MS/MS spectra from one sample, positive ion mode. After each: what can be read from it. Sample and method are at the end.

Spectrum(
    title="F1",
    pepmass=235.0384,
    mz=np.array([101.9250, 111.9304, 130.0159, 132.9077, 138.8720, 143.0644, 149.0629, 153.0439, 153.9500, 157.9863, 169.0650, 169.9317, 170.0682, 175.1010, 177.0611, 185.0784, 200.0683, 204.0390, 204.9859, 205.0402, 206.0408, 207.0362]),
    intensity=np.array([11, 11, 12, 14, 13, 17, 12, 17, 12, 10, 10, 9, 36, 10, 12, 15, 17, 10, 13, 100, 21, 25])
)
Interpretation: Best ion formula, uncertain: C10H8ClN4O+. Much of the strong signal is not assigned to this ion. RT 179 s.

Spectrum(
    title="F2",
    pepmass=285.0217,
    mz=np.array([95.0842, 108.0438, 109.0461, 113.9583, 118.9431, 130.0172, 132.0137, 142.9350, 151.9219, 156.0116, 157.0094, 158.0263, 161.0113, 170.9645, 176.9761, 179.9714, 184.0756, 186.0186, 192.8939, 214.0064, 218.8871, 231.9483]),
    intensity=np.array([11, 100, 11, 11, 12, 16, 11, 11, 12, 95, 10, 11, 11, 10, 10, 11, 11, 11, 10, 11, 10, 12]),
    ion=["", "C6H6NO+", "", "", "", "C4H5ClN3+", "", "", "", "C6H6NO2S+", "", "C6H8NO2S+", "", "", "C6H6ClO2S+", "", "", "", "", "", "", ""]
)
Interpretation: [M+H]+ of C10H9ClN4O2S; probably Sulfaclozine, Nc1ccc(S(=O)(=O)Nc2cncc(Cl)n2)cc1 or a near isomer. Class: Benzene and substituted derivatives. RT 228 s.
Structure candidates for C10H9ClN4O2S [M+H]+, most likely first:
  35% Sulfaclozine, Nc1ccc(S(=O)(=O)Nc2cncc(Cl)n2)cc1
  18% Sulfachloropyridazine, Nc1ccc(S(=O)(=O)Nc2ccc(Cl)nn2)cc1
  47% not listed

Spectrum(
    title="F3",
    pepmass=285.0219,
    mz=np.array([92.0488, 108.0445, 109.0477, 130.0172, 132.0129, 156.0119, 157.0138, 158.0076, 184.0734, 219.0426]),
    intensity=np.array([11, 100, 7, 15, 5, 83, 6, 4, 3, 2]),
    ion=["C6H6N+ (piece *c1ccc(N)cc1)", "C6H6NO+", "", "C4H5ClN3+ (piece *Nc1ccc(Cl)nn1)", "", "C6H6NO2S+ (piece *S(=O)(=O)c1ccc(N)cc1)", "", "", "", ""]
)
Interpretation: Likely Sulfachloropyridazine, Nc1ccc(S(=O)(=O)Nc2ccc(Cl)nn2)cc1 (C10H9ClN4O2S, [M+H]+). Class: Benzene and substituted derivatives. RT 216 s.
Structure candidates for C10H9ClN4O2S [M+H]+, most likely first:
  90% Sulfachloropyridazine, Nc1ccc(S(=O)(=O)Nc2ccc(Cl)nn2)cc1
  4% Sulfaclozine, Nc1ccc(S(=O)(=O)Nc2cncc(Cl)n2)cc1
  6% not listed

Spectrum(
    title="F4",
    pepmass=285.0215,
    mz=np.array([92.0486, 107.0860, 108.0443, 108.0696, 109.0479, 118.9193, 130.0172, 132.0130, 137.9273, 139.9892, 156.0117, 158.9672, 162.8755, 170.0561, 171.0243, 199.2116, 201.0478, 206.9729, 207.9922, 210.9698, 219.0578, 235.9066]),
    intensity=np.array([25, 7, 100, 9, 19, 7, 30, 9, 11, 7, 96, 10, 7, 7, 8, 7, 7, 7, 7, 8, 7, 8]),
    ion=["C6H6N+", "", "C6H6NO+", "", "", "", "C4H5ClN3+", "", "", "C6H3ClNO+", "C6H6NO2S+", "C6H4ClOS+", "", "", "", "", "", "C4H4ClN4O2S+", "C5H7ClN3O2S+", "", "", ""]
)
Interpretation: Tentatively Sulfachloropyridazine, Nc1ccc(S(=O)(=O)Nc2ccc(Cl)nn2)cc1 (C10H9ClN4O2S, [M+H]+). Class: Benzene and substituted derivatives. RT 227 s.
Structure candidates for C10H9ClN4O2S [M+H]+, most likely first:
  58% Sulfachloropyridazine, Nc1ccc(S(=O)(=O)Nc2ccc(Cl)nn2)cc1
  34% Sulfaclozine, Nc1ccc(S(=O)(=O)Nc2cncc(Cl)n2)cc1
  8% not listed

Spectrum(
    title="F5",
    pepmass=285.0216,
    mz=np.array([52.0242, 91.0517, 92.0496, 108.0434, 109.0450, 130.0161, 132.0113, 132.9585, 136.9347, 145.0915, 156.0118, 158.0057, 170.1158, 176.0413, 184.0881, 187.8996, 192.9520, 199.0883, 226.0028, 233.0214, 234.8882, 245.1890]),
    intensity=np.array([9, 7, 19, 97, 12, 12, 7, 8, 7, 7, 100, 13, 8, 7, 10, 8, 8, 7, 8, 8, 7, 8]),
    ion=["", "", "C6H6N+", "C6H6NO+", "", "C4H5ClN3+", "C4H6NO2S+", "", "", "", "C6H6NO2S+", "", "", "", "", "", "", "", "", "C10H6ClN4O+", "", ""]
)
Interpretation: Tentatively Sulfachloropyridazine, Nc1ccc(S(=O)(=O)Nc2ccc(Cl)nn2)cc1 (C10H9ClN4O2S, [M+H]+). Class: Benzene and substituted derivatives. RT 212 s.
Structure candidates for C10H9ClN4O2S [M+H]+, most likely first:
  58% Sulfachloropyridazine, Nc1ccc(S(=O)(=O)Nc2ccc(Cl)nn2)cc1
  32% Sulfaclozine, Nc1ccc(S(=O)(=O)Nc2cncc(Cl)n2)cc1
  10% not listed

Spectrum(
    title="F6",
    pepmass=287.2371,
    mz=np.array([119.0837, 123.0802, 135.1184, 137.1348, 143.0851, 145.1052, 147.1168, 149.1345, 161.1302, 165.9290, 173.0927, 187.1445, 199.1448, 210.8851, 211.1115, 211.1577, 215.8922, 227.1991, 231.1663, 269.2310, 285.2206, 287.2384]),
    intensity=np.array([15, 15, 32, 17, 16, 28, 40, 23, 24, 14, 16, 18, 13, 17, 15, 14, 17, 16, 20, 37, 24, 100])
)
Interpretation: Composition C20H31O+; not identified further. Much of the strong signal is not assigned to this ion. RT 692 s.

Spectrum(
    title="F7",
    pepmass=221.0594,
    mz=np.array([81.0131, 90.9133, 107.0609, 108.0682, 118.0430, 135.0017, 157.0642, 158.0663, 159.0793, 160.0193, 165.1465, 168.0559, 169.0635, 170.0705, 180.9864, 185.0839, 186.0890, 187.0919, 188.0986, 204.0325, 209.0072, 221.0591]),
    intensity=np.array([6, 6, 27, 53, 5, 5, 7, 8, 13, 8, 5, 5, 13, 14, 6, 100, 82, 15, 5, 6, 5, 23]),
    ion=["", "", "C6H7N2+", "", "", "", "", "", "", "", "", "", "", "C10H8N3+", "", "", "", "", "", "C10H7ClN3+", "", "C10H10ClN4+ (precursor)"]
)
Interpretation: Ion C10H10ClN4+, likely [M+H]+ of C10H9ClN4; structure open. This scan alone may not settle the call. RT 34 s.
Structure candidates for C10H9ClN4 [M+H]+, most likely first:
  16% 4-N-(6-chloropyridazin-3-yl)benzene-1,4-diamine, Nc1ccc(Nc2ccc(Cl)nn2)cc1
  84% not listed

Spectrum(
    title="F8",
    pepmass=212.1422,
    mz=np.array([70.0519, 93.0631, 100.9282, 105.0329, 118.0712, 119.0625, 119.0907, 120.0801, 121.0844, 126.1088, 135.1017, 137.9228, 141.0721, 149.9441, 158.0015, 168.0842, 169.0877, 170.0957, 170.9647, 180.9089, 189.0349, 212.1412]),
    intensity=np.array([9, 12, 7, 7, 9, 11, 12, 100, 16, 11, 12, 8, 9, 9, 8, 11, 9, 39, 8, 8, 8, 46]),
    ion=["", "", "", "", "", "", "", "C8H10N+", "", "", "", "", "", "", "", "", "", "C12H12N+", "", "", "", "C15H18N+ (precursor)"]
)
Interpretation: Ion C15H18N+, likely [M+H]+ of C15H17N; structure open. RT 606 s.

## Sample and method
Acquired on: maXis
This injection: blank or medium control
Sample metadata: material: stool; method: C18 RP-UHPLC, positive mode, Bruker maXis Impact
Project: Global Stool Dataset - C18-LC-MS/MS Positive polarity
